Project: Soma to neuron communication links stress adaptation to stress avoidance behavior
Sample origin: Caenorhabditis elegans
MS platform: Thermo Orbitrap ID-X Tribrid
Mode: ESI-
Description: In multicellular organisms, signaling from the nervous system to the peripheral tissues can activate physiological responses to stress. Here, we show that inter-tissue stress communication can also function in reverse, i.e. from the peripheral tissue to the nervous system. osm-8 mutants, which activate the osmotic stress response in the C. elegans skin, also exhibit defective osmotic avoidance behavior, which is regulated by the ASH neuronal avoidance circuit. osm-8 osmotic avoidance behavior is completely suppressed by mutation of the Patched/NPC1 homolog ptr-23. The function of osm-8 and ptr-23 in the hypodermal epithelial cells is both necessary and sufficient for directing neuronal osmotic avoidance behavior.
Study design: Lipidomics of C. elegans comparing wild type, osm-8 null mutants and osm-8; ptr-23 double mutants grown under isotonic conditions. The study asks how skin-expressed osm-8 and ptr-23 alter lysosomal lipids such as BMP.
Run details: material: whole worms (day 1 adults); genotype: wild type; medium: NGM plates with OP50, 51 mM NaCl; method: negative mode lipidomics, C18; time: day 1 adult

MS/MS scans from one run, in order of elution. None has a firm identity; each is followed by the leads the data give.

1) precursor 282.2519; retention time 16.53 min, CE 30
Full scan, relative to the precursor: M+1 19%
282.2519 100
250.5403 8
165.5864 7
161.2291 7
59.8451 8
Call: Tentative composition C18H33O2-. What was isolated is the M+1 isotope of that ion.

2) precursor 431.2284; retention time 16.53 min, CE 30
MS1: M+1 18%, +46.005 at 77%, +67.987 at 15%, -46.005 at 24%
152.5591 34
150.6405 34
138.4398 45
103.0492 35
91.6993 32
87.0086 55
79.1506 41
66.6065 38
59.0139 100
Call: The ion is C21H35O9-. This scan alone may not settle the call. Much of the strong signal is not assigned to this ion.

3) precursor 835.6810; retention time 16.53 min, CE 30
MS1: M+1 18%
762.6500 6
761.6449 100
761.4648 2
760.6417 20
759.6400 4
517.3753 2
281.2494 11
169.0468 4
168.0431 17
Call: Tentative composition C54H91O6-. This scan alone may not settle the call. Confidence 0.83.
Peak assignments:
m/z 761.6449 C51H85O4-
m/z 281.2494 C18H33O2-
m/z 168.0431 C8H8O4-•

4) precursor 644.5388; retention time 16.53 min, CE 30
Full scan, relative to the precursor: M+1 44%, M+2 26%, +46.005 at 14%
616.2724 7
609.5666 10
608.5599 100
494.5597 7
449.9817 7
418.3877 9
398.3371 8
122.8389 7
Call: Reads as inorganic or metal-containing ion. Confidence 0.65.

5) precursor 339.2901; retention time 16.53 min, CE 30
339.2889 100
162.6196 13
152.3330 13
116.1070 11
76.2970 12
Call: Tentative composition C21H39O3-. This scan alone may not settle the call. The spectrum may be mixed.

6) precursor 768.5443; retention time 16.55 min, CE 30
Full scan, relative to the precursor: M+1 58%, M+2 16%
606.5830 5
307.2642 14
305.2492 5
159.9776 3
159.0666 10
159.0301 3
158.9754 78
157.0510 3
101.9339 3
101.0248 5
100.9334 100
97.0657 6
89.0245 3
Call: Unknown.

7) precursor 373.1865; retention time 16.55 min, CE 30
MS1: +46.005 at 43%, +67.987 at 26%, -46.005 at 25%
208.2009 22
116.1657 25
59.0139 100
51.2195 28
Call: The ion is C18H29O8-. This scan alone may not settle the call. Confidence 0.96.
Peak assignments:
m/z 59.0139 C2H3O2-

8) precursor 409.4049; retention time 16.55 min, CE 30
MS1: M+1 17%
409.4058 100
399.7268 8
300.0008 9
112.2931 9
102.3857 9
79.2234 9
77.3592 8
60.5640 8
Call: The ion is C27H53O2-. This scan alone may not settle the call.
